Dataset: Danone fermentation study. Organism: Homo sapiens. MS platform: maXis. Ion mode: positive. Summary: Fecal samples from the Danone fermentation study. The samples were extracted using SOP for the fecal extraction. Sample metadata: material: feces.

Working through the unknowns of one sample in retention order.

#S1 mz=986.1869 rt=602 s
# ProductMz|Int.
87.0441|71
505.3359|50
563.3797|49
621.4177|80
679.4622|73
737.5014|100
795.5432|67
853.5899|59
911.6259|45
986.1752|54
Low-mass fragments fit 87.0441 C4H7O2+.

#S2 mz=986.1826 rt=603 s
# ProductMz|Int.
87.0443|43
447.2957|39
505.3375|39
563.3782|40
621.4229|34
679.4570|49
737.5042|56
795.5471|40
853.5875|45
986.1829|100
Low-mass fragments fit 87.0443 C4H7O2+.

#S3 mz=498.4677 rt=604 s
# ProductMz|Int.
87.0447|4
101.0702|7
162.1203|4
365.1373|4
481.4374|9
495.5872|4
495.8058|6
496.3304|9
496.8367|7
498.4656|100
Unassigned.

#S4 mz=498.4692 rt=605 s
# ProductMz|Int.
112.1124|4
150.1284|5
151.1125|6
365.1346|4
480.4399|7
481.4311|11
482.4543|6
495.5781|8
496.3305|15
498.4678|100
Low-mass fragments fit 112.1124 C7H14N+.

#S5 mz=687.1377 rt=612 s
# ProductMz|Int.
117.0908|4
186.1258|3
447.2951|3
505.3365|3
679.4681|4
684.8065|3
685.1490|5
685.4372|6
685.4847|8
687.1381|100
Low-mass fragments fit 117.0908 C6H13O2+.

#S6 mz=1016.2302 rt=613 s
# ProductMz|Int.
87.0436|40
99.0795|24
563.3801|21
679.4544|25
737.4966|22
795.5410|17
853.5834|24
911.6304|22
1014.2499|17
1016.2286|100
Low-mass fragments fit 87.0436 C4H7O2+.

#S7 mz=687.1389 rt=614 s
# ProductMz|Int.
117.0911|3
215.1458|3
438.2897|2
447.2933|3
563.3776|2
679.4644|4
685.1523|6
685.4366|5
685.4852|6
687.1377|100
Low-mass fragments fit 117.0911 C6H13O2+.

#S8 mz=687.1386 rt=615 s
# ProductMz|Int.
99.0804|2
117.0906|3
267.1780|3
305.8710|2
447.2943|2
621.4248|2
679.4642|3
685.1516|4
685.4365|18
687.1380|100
Low-mass fragments fit 117.0906 C6H13O2+, 99.0804 C6H11O+.
